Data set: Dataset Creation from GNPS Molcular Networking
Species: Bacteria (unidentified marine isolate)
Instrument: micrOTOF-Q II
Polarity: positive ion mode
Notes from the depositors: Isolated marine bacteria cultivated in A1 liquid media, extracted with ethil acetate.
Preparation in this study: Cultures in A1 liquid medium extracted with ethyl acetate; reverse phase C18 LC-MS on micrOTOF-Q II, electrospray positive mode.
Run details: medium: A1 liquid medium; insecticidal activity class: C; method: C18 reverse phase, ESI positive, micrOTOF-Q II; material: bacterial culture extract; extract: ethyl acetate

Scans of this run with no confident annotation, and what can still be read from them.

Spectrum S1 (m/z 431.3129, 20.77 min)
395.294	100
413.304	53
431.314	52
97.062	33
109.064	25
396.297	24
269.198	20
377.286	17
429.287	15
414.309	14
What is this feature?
Best ion formula, uncertain: C27H43O4+.
Fragment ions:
  109.064 = C7H9O+
  377.286 = C27H37O+ loss of 3 H2O
  395.294 = C27H39O2+ loss of 2 H2O
  413.304 = C27H41O3+ loss of H2O
  431.314 = precursor

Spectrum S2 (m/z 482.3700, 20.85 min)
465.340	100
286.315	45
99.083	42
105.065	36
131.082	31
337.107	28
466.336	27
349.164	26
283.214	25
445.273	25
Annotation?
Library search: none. No confident formula. Mass differences fit NH3 to 465.340.

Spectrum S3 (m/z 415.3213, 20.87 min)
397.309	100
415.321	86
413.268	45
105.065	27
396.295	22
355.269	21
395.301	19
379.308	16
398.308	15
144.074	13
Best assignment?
Composition C27H43O3+; not identified further.

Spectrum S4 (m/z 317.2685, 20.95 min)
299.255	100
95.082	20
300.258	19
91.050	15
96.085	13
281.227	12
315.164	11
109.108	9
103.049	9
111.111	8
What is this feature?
Best ion formula, uncertain: C18H37O4+.
Fragment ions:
  299.255 = C18H35O3+ loss of H2O

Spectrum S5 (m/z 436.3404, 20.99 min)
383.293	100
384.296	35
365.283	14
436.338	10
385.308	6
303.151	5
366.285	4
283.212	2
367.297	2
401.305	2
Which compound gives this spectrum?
Likely formula C26H42O4 ([M+NH4]+, ion C26H46NO4+).
Fragment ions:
  365.283 = C26H37O+ loss of H9NO3
  383.293 = C26H39O2+ loss of 2 H2O + NH3
  436.338 = precursor

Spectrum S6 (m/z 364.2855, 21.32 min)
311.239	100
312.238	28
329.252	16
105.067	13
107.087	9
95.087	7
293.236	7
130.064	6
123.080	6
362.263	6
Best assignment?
Best ion formula, uncertain: C22H38NO3+.

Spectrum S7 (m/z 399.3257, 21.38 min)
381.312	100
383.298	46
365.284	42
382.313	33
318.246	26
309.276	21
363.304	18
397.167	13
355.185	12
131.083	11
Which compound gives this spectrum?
Best ion formula, uncertain: C27H43O2+.
Structure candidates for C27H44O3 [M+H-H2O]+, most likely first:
  Calcitriol, C=C1C(=CC=C2CCCC3(C)C2CCC3C(C)CCCC(C)(C)O)CC(O)CC1O 0.18
  Secalciferol, C=C1CCC(O)CC1=CC=C1CCCC2(C)C1CCC2C(C)CCC(O)C(C)(C)O 0.09
  Tacalcitol, C=C1C(=CC=C2CCCC3(C)C2CCC3C(C)CCC(O)C(C)C)CC(O)CC1O 0.03
  something else 0.70
Fragment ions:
  131.083 = C10H11+
  309.276 = C20H37O2+ loss of C7H6
  363.304 = C27H39+ loss of 2 H2O
  365.284 = C26H37O+ loss of CH6O
  381.312 = C27H41O+ loss of H2O

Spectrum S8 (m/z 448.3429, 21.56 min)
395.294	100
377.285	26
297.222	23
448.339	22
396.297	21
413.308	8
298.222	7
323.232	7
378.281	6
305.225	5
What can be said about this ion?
Best ion formula, uncertain: C27H46NO4+.
Fragment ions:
  377.285 = C27H37O+ loss of H9NO3
  378.281 = C26H36NO+ loss of CH10O3
  395.294 = C27H39O2+ loss of 2 H2O + NH3
  448.339 = precursor

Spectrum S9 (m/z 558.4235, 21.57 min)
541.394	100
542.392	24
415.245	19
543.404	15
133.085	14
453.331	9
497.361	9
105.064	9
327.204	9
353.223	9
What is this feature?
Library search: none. Formula candidates: C33H56N3O4+ (score 0.43, explains 78%); C28H56N5O6+ (score 0.35, explains 86%). Mass differences fit NH3 to 541.394. Small ions: 105.064 C3H9N2O2+.

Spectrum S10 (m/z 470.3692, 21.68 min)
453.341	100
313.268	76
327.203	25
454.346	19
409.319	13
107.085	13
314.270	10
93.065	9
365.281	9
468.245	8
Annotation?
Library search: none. Formula candidates: C29H48N3O2+ (score 0.34, explains 79%). Mass differences fit NH3 to 453.341.

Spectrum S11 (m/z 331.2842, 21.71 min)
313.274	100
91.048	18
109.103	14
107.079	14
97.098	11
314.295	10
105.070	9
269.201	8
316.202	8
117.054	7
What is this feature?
Best ion formula, uncertain: C19H39O4+.
Fragment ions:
  105.070 = C8H9+
  117.054 = C5H9O3+
  313.274 = C19H37O3+ loss of H2O

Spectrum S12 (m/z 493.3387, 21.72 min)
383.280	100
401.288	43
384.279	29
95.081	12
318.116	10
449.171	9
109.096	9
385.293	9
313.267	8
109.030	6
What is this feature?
Likely formula C25H48O9 ([M+H]+, ion C25H49O9+). A better scan would help confirm this.
Structure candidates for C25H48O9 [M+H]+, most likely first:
  CCCCCCCCCCCCCCCC(=O)OCC1OC(OCC(O)CO)C(O)C(O)C1O 0.19
  CCCCCCCCCCCCCCCC(=O)OCC1OC(OC(CO)CO)C(O)C(O)C1O (in silico) 0.03
  something else 0.78
Fragment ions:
  109.030 = C6H5O2+
  383.280 = C22H39O5+
  385.293 = C22H41O5+
  401.288 = C22H41O6+ loss of C3H8O3

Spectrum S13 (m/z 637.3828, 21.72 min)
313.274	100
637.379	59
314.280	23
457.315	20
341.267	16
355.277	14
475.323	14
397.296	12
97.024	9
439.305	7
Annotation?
Best ion formula, uncertain: C31H57O13+.
Structure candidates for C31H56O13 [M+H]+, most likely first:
  COC(=O)CCCCCCCC=CCCCCCCCCOC1OC(CO)C(O)C(O)C1OC1OC(CO)C(O)C(O)C1O 0.18
  COC(=O)CCCCCCCC=CCCCCCCC(C)OC1OC(CO)C(O)C(O)C1OC1OC(CO)C(O)C(O)C1O 0.11
  CC(CCCCCCC1CC1CCCCCCCC(=O)O)OC1OC(CO)C(O)C(O)C1OC1OC(CO)C(O)C(O)C1O 0.03
  something else 0.68
Fragment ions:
  313.274 = C19H37O3+
  341.267 = C20H37O4+
  397.296 = C23H41O5+
  439.305 = C25H43O6+
  457.315 = C25H45O7+
  475.323 = C25H47O8+
  637.379 = precursor

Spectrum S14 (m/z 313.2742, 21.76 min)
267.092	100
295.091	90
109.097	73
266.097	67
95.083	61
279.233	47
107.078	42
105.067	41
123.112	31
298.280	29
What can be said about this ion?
Best ion formula, uncertain: C19H37O3+. A better scan would help confirm this.

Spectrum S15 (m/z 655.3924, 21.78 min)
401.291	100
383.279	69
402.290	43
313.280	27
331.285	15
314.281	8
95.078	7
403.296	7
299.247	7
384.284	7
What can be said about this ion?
Best ion formula, uncertain: C31H59O14+.
Fragment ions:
  331.285 = C19H39O4+
  383.279 = C22H39O5+
  401.291 = C22H41O6+

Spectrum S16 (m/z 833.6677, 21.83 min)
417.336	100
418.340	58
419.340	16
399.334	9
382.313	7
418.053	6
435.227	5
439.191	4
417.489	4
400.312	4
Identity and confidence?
Best ion formula, uncertain: C54H89O6+. A better scan would help confirm this.
Fragment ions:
  417.336 = C27H45O3+

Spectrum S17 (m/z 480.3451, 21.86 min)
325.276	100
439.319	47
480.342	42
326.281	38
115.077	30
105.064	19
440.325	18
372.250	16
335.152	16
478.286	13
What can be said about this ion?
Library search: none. Formula candidates: C31H46NO3+ (score 0.14, explains 59%). Small ions: 115.077 C6H11O2+.

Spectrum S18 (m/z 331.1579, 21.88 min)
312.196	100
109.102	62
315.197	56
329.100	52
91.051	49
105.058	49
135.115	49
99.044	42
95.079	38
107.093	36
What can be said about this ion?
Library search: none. No confident formula. Small ions: 109.102 C8H13+.

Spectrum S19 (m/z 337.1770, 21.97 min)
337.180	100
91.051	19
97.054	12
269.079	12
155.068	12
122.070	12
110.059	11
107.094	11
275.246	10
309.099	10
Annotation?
Best ion formula, uncertain: C20H26NaO3+. This ion alone may not settle the call.

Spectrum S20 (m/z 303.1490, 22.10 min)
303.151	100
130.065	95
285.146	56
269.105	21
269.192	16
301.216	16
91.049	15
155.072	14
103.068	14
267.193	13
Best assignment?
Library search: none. No confident formula.

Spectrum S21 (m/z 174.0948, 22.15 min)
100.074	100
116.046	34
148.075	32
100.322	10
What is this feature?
Likely formula C8H15NOS ([M+H]+, ion C8H16NOS+).
Fragment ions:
  100.074 = C5H10NO+ loss of C3H6S

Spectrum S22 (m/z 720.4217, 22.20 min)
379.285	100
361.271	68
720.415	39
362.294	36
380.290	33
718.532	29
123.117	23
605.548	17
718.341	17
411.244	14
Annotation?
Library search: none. No confident formula. Small ions: 123.117 C9H15+.

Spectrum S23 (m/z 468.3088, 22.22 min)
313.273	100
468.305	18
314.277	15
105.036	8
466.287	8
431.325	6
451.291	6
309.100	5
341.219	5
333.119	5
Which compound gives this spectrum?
Composition C22H47NO7P+; not identified further. Likely class: Glycerophospholipids. A better scan would help confirm this.
Fragment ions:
  313.273 = C19H37O3+
  341.219 = C19H34O3P+
  468.305 = precursor

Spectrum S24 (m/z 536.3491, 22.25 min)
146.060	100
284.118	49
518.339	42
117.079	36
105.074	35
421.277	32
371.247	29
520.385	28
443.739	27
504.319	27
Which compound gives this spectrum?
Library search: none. Formula candidates: C32H46N3O4+ (score 0.13, explains 72%). Mass differences fit H2O to 518.339, CH4O to 504.319.

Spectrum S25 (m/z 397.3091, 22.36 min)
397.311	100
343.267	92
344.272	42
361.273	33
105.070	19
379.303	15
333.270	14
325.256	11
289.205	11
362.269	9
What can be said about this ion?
Best ion formula, uncertain: C27H41O2+. The call may need more than this one scan.

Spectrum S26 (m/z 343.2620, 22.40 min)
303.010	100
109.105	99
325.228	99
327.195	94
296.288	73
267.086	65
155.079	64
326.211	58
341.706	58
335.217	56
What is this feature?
Best ion formula, uncertain: C23H35O2+. This ion alone may not settle the call. Some main peaks are unassigned, so the spectrum may be mixed.

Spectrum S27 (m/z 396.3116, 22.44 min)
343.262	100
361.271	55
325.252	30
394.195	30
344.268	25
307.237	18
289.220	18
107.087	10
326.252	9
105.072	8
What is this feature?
Best ion formula, uncertain: C23H42NO4+.
Fragment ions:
  325.252 = C23H33O+ loss of H9NO3
  343.262 = C23H35O2+ loss of 2 H2O + NH3
  361.271 = C23H37O3+ loss of H2O + NH3

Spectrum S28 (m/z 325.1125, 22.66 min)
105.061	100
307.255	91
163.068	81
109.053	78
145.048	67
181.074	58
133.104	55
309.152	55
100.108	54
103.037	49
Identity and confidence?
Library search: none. No confident formula. Mass differences fit C6H12O6 to 145.048. Small ions: 103.037 C4H7O3+.

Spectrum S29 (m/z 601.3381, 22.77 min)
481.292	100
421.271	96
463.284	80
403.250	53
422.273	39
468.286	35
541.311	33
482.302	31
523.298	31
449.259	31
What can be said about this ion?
Best ion formula, uncertain: C34H49O9+.
Fragment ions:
  403.250 = C24H35O5+
  421.271 = C28H37O3+
  481.292 = C30H41O5+
  523.298 = C32H43O6+ loss of C2H6O3
  541.311 = C32H45O7+ loss of C2H4O2

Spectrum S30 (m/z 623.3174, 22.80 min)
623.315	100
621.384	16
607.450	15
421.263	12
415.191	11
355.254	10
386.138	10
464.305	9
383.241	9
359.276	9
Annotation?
Best ion formula, uncertain: C34H48NaO9+. This ion alone may not settle the call.
